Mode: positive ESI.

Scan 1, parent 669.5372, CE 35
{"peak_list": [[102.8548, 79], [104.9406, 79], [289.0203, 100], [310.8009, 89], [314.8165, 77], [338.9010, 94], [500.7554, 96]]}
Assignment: Likely inorganic or metal-containing ion. Elutes at 19 s.

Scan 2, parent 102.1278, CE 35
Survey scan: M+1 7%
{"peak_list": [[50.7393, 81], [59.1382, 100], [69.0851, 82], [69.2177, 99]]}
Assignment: Ion formula C6H16N+; adduct and structure open. A better scan would help confirm this. Some main peaks are unassigned, so the spectrum may be mixed. Elutes at 35 s.

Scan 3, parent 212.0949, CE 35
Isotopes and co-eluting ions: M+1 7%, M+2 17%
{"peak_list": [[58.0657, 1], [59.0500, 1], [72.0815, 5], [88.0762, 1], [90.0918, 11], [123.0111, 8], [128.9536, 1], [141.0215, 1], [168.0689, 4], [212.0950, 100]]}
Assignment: Fragments: 123.0111 C3H7O3S+, 90.0918 C4H12NO+, 72.0815 C4H10N+. Ion formula C7H18NO4S+; adduct and structure open. Likely class: Organic sulfonic acids and derivatives. Elutes at 38 s.
Chance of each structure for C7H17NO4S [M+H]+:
  C[N+](C)(CCO)CCCS(=O)(=O)[O-]: 0.30
  none of these: 0.70

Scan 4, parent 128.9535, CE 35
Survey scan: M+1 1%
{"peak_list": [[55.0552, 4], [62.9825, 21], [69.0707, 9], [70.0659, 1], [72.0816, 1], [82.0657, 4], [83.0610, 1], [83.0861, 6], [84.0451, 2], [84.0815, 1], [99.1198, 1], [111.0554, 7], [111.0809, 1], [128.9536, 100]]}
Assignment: Not annotated. Elutes at 39 s.

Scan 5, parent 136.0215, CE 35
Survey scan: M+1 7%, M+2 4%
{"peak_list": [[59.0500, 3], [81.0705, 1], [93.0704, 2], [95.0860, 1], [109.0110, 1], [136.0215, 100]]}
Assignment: Neutral losses: HCN to 109.0110. Elutes at 40 s.

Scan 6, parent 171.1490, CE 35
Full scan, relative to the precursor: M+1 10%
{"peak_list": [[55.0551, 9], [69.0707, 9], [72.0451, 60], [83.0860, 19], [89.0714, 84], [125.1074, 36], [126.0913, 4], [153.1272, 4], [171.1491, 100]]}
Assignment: Neutral losses: C2H6O to 125.1074. Fragment formulas: 125.1074 C7H13N2+, 89.0714 C3H9N2O+, 83.0860 C6H11+, 72.0451 C3H6NO+, 69.0707 C5H9+, 55.0551 C4H7+. Ion C9H19N2O+, likely [M+H]+ of C9H18N2O; structure open. Elutes at 40 s.
Chance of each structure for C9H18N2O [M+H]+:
  3-Cyclohexyl-1,1-dimethylurea, CN(C)C(=O)NC1CCCCC1: 0.27
  none of these: 0.73

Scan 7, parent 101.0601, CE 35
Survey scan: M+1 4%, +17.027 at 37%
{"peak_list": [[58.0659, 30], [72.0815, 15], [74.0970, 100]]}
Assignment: No annotation. Elutes at 42 s.

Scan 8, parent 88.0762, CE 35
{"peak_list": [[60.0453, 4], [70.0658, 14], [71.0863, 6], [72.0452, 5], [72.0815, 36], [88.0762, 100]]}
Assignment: Neutral losses: H2O to 70.0658, C2H4 to 60.0453. Fragments with one fitting formula: 70.0658 C4H8N+. Elutes at 43 s.

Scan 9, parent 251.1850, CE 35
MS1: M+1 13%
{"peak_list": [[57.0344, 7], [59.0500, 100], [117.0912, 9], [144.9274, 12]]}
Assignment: Fragment formulas: 117.0912 C6H13O2+, 59.0500 C3H7O+, 57.0344 C3H5O+. Tentatively Tetrapropylene glycol, CC(O)COC(C)COC(C)COC(C)CO or a related isomer (C12H26O5, [M+H]+). Likely class: Organooxygen compounds. Elutes at 51 s.
Chance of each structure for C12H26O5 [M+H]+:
  Tetrapropylene glycol, CC(O)COC(C)COC(C)COC(C)CO: 0.32
  CC(O)COCC(C)OC(C)COCC(C)O: 0.07
  1-[2-[2-(2-hydroxypropoxy)propoxy]propoxy]propan-2-ol, CC(O)COCC(C)OCC(C)OCC(C)O: 0.06
  3-[3-[3-(3-hydroxypropoxy)propoxy]propoxy]propan-1-ol, OCCCOCCCOCCCOCCCO: 0.04
  none of these: 0.51

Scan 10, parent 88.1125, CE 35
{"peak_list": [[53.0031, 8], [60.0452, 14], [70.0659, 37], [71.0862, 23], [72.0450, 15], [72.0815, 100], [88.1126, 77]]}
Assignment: Main product ions: 72.0815 C4H10N+, 71.0862 C5H11+. Ion C5H14N+, likely [M+H]+ of C5H13N; structure open. Likely class: Organonitrogen compounds. The spectrum may be mixed. Elutes at 53 s.
Chance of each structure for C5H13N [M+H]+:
  Isoamylamine, CC(C)CCN: 0.20
  2-Amino-3-methylbutane, CC(C)C(C)N: 0.05
  none of these: 0.75

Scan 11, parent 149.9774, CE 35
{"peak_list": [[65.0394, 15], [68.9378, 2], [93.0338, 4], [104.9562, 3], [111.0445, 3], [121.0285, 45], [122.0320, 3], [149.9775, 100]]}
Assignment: Not annotated. Elutes at 54 s.

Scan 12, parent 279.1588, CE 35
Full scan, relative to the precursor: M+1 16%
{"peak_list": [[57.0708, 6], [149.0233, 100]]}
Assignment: Peaks explained: 149.0233 C8H5O3+, 57.0708 C4H9+. Tentatively Dibutyl phthalate, CCCCOC(=O)c1ccccc1C(=O)OCCCC or a related isomer (C16H22O4, [M+H]+). Likely class: Benzene and substituted derivatives. Elutes at 56 s.
Chance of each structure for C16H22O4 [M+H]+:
  Dibutyl phthalate, CCCCOC(=O)c1ccccc1C(=O)OCCCC: 0.55
  Diisobutyl phthalate, CC(C)COC(=O)c1ccccc1C(=O)OCC(C)C: 0.11
  none of these: 0.34

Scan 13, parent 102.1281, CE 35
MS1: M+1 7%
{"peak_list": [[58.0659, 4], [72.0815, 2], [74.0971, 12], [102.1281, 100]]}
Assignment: Neutral losses: C2H4 to 74.0971. [M+H]+ of C6H15N, probably Triethylamine, CCN(CC)CC. Elutes at 64 s.
Chance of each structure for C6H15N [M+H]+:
  Triethylamine, CCN(CC)CC: 0.77
  none of these: 0.23

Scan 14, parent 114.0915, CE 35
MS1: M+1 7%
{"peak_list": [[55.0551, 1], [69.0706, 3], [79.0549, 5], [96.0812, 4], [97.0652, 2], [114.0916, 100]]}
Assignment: Neutral losses: NH3 to 97.0652, H2O to 96.0812, H2O + NH3 to 79.0549, CH3NO to 69.0706. Fragments: 97.0652 C6H9O+, 96.0812 C6H10N+, 79.0549 C6H7+, 69.0706 C5H9+, 55.0551 C4H7+. [M+H]+ of C6H11NO; probably Caprolactam, OC1=NCCCCC1 or a near isomer. Elutes at 65 s.
Chance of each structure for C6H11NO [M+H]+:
  Caprolactam, OC1=NCCCCC1: 0.18
  Cyclohexanone oxime, ON=C1CCCCC1: 0.07
  none of these: 0.75

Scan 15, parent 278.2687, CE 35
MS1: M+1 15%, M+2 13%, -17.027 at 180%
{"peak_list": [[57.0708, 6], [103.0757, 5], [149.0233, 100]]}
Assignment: Ion formula C15H36NO3+; adduct and structure open. Another ion of the same compound would help confirm this. Elutes at 71 s.

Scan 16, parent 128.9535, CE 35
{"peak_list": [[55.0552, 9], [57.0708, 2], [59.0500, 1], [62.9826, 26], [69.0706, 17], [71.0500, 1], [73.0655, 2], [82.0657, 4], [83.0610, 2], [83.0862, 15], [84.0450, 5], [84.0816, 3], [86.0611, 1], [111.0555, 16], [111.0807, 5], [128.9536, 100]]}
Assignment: Unknown. Elutes at 78 s.

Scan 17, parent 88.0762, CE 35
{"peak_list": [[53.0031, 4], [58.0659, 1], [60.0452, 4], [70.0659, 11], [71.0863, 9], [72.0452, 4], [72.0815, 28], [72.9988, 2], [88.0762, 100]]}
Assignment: Neutral losses: H2O to 70.0659. The spectrum may be mixed. Elutes at 85 s.

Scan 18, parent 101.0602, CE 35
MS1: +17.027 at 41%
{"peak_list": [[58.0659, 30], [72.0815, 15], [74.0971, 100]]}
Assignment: Unknown. Elutes at 92 s.

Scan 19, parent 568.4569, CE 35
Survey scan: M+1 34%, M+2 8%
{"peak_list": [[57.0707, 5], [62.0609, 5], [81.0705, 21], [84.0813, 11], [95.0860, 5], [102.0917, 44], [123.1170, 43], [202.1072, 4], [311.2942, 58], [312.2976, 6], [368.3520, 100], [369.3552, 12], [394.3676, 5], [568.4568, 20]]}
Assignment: Assigned ions: 123.1170 C9H15+, 102.0917 C5H12NO+, 95.0860 C7H11+, 84.0813 C5H10N+, 81.0705 C6H9+, 62.0609 C2H8NO+. Ion C33H62NO6+, likely [M+H]+ of C33H61NO6; structure open. Elutes at 100 s.

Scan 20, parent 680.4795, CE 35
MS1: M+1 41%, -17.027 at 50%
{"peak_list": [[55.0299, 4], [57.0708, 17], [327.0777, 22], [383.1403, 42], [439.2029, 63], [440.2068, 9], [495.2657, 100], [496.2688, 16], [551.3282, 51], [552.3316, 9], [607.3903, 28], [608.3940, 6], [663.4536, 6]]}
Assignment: Ion formula C42H67NO4P+; adduct and structure open. Elutes at 101 s.

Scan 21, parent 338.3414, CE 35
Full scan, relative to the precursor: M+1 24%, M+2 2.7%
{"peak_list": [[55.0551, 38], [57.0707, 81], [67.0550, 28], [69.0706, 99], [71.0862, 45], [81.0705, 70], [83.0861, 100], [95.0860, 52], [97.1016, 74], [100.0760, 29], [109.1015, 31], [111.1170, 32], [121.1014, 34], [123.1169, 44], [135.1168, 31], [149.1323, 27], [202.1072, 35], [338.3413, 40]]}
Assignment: Ion C22H44NO+, likely [M+H]+ of C22H43NO; structure open. Likely class: Fatty Acyls. Elutes at 104 s.

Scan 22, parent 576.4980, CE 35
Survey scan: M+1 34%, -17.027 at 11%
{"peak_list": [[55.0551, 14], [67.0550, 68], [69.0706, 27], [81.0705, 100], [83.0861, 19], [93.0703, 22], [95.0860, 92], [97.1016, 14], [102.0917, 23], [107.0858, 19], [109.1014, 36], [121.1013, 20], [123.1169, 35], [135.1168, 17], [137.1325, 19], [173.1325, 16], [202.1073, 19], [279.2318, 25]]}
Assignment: Fragments: 95.0860 C7H11+, 81.0705 C6H9+, 67.0550 C5H7+. Tentative composition C36H66NO4+. Elutes at 107 s.

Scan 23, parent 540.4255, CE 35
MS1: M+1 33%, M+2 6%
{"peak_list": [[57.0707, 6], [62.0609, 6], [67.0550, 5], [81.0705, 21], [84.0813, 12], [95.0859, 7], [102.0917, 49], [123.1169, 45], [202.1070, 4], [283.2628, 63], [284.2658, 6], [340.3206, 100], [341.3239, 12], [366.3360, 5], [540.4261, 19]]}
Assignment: Main product ions: 123.1169 C9H15+, 102.0917 C5H12NO+, 81.0705 C6H9+. Ion C31H58NO6+, likely [M+H]+ of C31H57NO6; structure open. Elutes at 108 s.

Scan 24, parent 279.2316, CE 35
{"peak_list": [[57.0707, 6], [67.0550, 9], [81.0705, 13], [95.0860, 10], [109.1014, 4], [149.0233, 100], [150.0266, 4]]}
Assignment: Main product ions: 95.0860 C7H11+, 81.0705 C6H9+. Ion formula C18H31O2+; adduct and structure open. Some main peaks are unassigned, so the spectrum may be mixed. The spectrum may be mixed. Elutes at 108 s.

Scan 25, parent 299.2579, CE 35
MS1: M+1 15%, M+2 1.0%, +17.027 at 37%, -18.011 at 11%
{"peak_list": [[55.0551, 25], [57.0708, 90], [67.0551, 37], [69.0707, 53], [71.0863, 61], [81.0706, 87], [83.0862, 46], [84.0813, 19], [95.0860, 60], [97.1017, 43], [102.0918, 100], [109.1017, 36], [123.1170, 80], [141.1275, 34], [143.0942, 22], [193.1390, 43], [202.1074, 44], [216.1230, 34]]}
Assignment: Fragments with one fitting formula: 141.1275 C9H17O+, 123.1170 C9H15+, 109.1017 C8H13+, 97.1017 C7H13+, 95.0860 C7H11+, 84.0813 C5H10N+, 83.0862 C6H11+, 81.0706 C6H9+. Elutes at 111 s.

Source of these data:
Listed for the study as a whole: Human (Intestinal bacteria), Mouse (Intestinal bacteria), Bacteroides (B.fragilis and B.thetaiotaomicron)
Instrument: Thermo Q-Exactive HF
Run details: time: 24 h; method: HILIC-HRMS; material: microbial cells; treatment: 13C-labelled inulin tracer; sample source: Human feces
Study: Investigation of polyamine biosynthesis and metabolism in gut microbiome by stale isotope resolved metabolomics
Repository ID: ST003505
